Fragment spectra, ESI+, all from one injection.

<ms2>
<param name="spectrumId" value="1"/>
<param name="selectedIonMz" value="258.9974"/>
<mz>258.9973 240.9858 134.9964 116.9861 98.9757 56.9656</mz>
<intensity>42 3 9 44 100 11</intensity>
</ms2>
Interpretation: Likely inorganic or metal-containing ion. CE 27.5.

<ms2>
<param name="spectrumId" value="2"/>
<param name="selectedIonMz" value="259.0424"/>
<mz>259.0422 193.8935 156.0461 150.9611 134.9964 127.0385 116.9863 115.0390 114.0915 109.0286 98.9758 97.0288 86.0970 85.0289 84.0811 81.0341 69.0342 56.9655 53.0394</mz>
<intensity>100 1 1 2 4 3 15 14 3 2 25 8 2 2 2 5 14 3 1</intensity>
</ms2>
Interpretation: Low-mass fragments fit 115.0390 C5H7O3+, 109.0286 C6H5O2+, 97.0288 C5H5O2+, 85.0289 C4H5O2+, 81.0341 C5H5O+, 69.0342 C4H5O+, 53.0394 C4H5+. CE 27.5.

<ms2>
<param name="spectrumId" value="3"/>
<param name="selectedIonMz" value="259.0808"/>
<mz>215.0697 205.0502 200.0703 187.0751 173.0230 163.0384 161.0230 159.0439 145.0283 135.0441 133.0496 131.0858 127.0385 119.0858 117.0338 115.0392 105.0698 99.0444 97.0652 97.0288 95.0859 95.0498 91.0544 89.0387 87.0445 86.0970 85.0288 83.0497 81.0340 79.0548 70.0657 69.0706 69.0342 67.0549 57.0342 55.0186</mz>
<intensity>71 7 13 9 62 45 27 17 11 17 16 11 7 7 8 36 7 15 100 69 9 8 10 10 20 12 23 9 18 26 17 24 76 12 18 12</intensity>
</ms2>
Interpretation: Mass differences fit C6H10O5 to 97.0288. Low-mass fragments fit 131.0858 C10H11+, 119.0858 C9H11+, 115.0392 C5H7O3+, 99.0444 C5H7O2+, 97.0652 C6H9O+, 97.0288 C5H5O2+, 95.0859 C7H11+, 95.0498 C6H7O+, 91.0544 C7H7+, 89.0387 C7H5+, 87.0445 C4H7O2+, 85.0288 C4H5O2+, 83.0497 C5H7O+, 81.0340 C5H5O+, 79.0548 C6H7+, 70.0657 C4H8N+, 69.0706 C5H9+, 69.0342 C4H5O+, 67.0549 C5H7+, 57.0342 C3H5O+, 55.0186 C3H3O+. CE 27.5.

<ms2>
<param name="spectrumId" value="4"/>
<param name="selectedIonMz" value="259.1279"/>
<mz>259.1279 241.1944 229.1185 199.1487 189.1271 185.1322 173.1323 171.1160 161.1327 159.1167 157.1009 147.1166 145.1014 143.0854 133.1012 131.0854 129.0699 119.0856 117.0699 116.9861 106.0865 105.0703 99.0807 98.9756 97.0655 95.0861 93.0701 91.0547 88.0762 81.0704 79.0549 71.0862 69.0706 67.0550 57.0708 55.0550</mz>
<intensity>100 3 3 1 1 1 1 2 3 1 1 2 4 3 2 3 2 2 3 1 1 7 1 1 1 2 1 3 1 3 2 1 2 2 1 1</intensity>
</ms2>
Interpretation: Mass differences fit CH2O to 229.1185. Low-mass fragments fit 173.1323 C13H17+, 159.1167 C12H15+, 157.1009 C12H13+, 147.1166 C11H15+, 145.1014 C11H13+, 143.0854 C11H11+, 133.1012 C10H13+, 131.0854 C10H11+, 129.0699 C10H9+, 119.0856 C9H11+, 117.0699 C9H9+, 106.0865 C4H12NO2+, 105.0703 C8H9+, 99.0807 C6H11O+, 97.0655 C6H9O+, 95.0861 C7H11+, 93.0701 C7H9+, 91.0547 C7H7+, 88.0762 C4H10NO+, 81.0704 C6H9+, 79.0549 C6H7+, 71.0862 C5H11+, 69.0706 C5H9+, 67.0550 C5H7+, 55.0550 C4H7+. CE 27.5.

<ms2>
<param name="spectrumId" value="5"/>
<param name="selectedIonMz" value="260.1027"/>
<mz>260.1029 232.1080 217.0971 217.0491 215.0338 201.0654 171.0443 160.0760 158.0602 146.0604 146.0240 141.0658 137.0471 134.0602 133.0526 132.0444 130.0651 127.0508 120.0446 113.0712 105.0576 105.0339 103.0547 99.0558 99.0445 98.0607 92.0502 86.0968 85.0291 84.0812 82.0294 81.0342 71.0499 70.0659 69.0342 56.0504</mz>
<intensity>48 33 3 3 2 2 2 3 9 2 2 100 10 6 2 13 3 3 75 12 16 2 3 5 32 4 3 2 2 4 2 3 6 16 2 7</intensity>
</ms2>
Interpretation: Ion formula probably C13H14N3O3+. CE 27.5.
Annotated peaks: 56.0504 C3H6N+ | 70.0659 C4H8N+ | 71.0499 C4H7O+ | 84.0812 C5H10N+ | 99.0445 C5H7O2+ | 99.0558 C4H7N2O+ | 105.0576 C7H7N+• | 113.0712 C5H9N2O+ | 120.0446 C7H6NO+ | 132.0444 C8H6NO+ | 134.0602 C8H8NO+ | 141.0658 C6H9N2O2+ | 158.0602 C10H8NO+ | 232.1080 C12H14N3O2+ (CO lost) | 260.1029 C13H14N3O3+ precursor

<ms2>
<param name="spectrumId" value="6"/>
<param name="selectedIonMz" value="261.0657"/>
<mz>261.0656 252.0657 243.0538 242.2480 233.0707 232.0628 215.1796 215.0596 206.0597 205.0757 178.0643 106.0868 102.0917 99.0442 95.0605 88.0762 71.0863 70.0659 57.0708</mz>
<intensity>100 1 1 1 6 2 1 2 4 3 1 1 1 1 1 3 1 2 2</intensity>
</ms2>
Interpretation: Ion formula probably C16H9N2O2+. CE 27.5.
Annotated peaks: 205.0757 C14H9N2+ (C2O2 lost) | 206.0597 C14H8NO+ (C2HNO lost) | 232.0628 C15H8N2O+• | 233.0707 C15H9N2O+ (CO lost) | 261.0656 C16H9N2O2+ precursor

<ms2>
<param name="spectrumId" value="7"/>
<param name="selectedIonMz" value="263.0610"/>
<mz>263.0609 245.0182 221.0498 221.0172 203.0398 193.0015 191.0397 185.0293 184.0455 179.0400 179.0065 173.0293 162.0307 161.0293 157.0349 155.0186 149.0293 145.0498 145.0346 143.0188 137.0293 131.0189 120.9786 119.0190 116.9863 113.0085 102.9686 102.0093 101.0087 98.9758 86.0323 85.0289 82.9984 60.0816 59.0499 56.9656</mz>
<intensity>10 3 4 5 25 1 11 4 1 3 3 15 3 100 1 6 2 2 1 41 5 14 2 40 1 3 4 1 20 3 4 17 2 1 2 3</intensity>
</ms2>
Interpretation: Mass differences fit C2H4O2 to 203.0398, C5H8O4 to 131.0189, C6H10O5 to 101.0087. CE 27.5.

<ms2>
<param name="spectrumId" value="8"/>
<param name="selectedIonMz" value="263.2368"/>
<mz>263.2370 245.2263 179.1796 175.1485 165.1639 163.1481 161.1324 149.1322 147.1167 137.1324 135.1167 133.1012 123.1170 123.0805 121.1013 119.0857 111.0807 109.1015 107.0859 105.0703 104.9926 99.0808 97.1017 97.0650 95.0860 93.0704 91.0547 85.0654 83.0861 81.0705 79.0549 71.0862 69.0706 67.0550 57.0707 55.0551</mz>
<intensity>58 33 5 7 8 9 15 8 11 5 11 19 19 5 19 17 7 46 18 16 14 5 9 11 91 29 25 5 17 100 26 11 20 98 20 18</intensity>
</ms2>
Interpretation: The ion is C18H31O+. Likely class: Fatty Acyls. CE 27.5.
Annotated peaks: 55.0551 C4H7+ | 57.0707 C4H9+ | 67.0550 C5H7+ | 69.0706 C5H9+ | 71.0862 C5H11+ | 79.0549 C6H7+ | 81.0705 C6H9+ | 83.0861 C6H11+ | 85.0654 C5H9O+ | 91.0547 C7H7+ | 93.0704 C7H9+ | 95.0860 C7H11+ | 97.0650 C6H9O+ | 97.1017 C7H13+ | 99.0808 C6H11O+ | 105.0703 C8H9+ | 107.0859 C8H11+ | 109.1015 C8H13+ | 111.0807 C7H11O+ | 119.0857 C9H11+ | 121.1013 C9H13+ | 123.0805 C8H11O+ | 123.1170 C9H15+ | 133.1012 C10H13+ | 135.1167 C10H15+ | 137.1324 C10H17+ | 147.1167 C11H15+ | 149.1322 C11H17+ | 161.1324 C12H17+ | 163.1481 C12H19+ | 165.1639 C12H21+ (C6H10O lost) | 175.1485 C13H19+ (C5H12O lost) | 179.1796 C13H23+ (C5H8O lost) | 245.2263 C18H29+ (H2O lost) | 263.2370 C18H31O+ precursor

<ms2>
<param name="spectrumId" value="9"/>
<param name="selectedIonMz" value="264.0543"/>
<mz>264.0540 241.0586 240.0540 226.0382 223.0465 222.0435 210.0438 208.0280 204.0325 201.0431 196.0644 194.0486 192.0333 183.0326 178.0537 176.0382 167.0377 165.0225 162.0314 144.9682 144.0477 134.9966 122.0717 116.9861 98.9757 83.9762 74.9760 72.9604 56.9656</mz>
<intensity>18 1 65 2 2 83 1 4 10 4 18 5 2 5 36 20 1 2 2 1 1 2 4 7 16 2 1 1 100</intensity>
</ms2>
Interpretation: Probably not a sample metabolite as such: calcium adduct ion, CaC11H14NO4+. CE 27.5.

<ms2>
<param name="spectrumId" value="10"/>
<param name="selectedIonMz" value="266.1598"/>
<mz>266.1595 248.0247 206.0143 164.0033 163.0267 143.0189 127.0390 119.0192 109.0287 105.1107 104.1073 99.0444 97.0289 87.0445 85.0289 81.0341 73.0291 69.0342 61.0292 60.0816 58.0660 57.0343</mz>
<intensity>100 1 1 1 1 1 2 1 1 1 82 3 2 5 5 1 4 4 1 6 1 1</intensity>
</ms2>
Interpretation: [M]+ of C11H24NO6; a weak lead is C[N+](C)(C)CCOC1OC(CO)C(O)C(O)C1O or something close to it. Likely class: Organooxygen compounds. CE 27.5.
Candidates for C11H24NO6 [M]+, with the chance of each: C[N+](C)(C)CCOC1OC(CO)C(O)C(O)C1O: 51% | C[N+](C)(C)CCOCC1OC(O)C(O)C(O)C1O: 7% | not listed: 42%
Annotated peaks: 60.0816 C3H10N+ | 69.0342 C4H5O+ | 73.0291 C3H5O2+ | 85.0289 C4H5O2+ | 87.0445 C4H7O2+ | 104.1073 C5H14NO+ | 266.1595 C11H24NO6+ precursor

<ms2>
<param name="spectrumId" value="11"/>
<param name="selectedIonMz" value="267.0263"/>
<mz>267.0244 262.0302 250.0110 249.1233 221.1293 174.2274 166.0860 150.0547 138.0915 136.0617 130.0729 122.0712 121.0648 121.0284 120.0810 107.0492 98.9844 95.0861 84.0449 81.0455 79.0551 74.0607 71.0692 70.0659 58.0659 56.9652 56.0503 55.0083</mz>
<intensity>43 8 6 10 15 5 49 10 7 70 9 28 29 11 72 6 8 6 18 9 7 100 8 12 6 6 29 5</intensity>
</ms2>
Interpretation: Low-mass fragments fit 107.0492 C7H7O+, 84.0449 C4H6NO+, 81.0455 C4H5N2+, 79.0551 C6H7+, 58.0659 C3H8N+, 56.0503 C3H6N+. CE 27.5.

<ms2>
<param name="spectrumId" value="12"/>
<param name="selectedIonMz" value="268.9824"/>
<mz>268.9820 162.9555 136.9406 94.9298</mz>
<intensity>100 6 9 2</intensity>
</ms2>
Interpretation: Likely inorganic or metal-containing ion. CE 27.5.

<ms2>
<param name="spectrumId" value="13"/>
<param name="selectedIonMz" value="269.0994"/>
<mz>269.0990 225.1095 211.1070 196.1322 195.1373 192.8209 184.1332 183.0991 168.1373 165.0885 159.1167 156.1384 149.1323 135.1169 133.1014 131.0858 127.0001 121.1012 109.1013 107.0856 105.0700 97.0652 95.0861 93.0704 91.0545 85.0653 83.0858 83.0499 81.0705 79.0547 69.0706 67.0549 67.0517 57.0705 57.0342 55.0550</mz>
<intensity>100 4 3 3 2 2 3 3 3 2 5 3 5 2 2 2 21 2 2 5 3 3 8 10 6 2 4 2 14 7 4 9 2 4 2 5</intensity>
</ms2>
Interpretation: Ion formula probably C11H18NaO6+. CE 27.5.
Annotated peaks: 55.0550 C4H7+ | 57.0342 C3H5O+ | 57.0705 C4H9+ | 67.0549 C5H7+ | 69.0706 C5H9+ | 79.0547 C6H7+ | 81.0705 C6H9+ | 83.0499 C5H7O+ | 83.0858 C6H11+ | 85.0653 C5H9O+ | 91.0545 C7H7+ | 93.0704 C7H9+ | 95.0861 C7H11+ | 97.0652 C6H9O+ | 105.0700 C8H9+ | 107.0856 C8H11+ | 109.1013 C8H13+ | 121.1012 C9H13+ | 127.0001 C3H4NaO4+ | 131.0858 C10H11+ | 133.1014 C10H13+ | 165.0885 C8H14NaO2+ | 183.0991 C8H16NaO3+ (C3H2O3 lost) | 225.1095 C10H18NaO4+ (CO2 lost) | 269.0990 C11H18NaO6+ precursor

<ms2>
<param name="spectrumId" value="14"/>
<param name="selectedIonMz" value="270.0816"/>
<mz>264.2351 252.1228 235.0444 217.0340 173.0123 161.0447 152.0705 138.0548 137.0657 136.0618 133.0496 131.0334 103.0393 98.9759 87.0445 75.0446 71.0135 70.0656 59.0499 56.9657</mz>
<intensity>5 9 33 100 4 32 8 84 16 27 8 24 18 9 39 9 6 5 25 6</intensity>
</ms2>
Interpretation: Mass differences fit H2O + NH3 to 235.0444. Low-mass fragments fit 103.0393 C4H7O3+, 87.0445 C4H7O2+, 75.0446 C3H7O2+, 71.0135 C3H3O2+, 59.0499 C3H7O+. CE 27.5.

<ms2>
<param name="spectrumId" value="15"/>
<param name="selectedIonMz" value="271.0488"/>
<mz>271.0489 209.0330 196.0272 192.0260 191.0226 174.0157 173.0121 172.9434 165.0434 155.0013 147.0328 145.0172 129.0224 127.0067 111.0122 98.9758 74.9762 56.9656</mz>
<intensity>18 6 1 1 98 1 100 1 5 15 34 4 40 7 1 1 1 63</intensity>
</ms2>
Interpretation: Likely metal adduct ion. CE 27.5.

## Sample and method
Study organism: Clematis chinensis
MS platform: Q Exactive
Dataset: Reference metabolome of Clematis chinensis, several tissues, redundant spectra removed
